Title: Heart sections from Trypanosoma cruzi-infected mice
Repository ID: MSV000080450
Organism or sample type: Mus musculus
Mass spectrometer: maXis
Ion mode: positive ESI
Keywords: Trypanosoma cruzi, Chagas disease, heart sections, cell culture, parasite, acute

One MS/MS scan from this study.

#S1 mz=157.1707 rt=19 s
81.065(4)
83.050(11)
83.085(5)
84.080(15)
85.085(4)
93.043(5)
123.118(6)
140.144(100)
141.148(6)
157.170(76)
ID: C9H21N2+; most likely C9H20N2 as [M+H]+. No structure assigned. This scan alone may not settle the call. Confidence 0.84.
Chance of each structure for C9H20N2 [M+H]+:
  0.13 4-Amino-2,2,6,6-tetramethylpyridine, CC1(C)CC(N)CC(C)(C)N1
  0.87 something else
Peak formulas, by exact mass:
  83.085: C6H11+
  84.080: C5H10N+
  140.144: C9H18N+
  157.170: C9H21N2+ (precursor)
